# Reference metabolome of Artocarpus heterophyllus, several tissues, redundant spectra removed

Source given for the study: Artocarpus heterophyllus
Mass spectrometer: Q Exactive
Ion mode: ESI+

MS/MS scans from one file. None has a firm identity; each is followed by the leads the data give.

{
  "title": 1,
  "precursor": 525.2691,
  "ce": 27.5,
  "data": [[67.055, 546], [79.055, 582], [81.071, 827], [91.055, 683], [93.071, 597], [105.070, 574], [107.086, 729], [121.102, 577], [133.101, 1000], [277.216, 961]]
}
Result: C27H41O10+; most likely C27H40O10 as [M+H]+. No structure assigned.
Fragment ions: 67.055 C5H7+; 79.055 C6H7+; 81.071 C6H9+; 91.055 C7H7+; 93.071 C7H9+; 105.070 C8H9+; 107.086 C8H11+; 121.102 C9H13+; 133.101 C10H13+; 277.216 C18H29O2+

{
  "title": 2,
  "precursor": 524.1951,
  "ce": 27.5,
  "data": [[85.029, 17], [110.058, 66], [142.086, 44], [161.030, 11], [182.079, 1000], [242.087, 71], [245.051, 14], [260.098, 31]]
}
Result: Tentative formulas, best first: C19H35NNaO14+ (score 0.84, explains 100%). Top candidate: [M+Na]+ of C19H35NO14. If C19H35NNaO14+: assigned ions: 242.087 C7H16NO8+, 182.079 C7H13NNaO3+, 142.086 C7H12NO2+, 110.058 C4H9NNaO+.

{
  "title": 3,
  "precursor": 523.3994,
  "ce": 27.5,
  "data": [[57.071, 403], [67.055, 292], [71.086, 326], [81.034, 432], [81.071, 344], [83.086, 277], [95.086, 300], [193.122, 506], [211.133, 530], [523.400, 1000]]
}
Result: Best ion formula, uncertain: C31H55O6+.
Fragment ions: 57.071 C4H9+; 67.055 C5H7+; 71.086 C5H11+; 81.034 C5H5O+; 81.071 C6H9+; 83.086 C6H11+; 95.086 C7H11+; 193.122 C12H17O2+; 211.133 C12H19O3+; 523.400 C31H55O6+ precursor
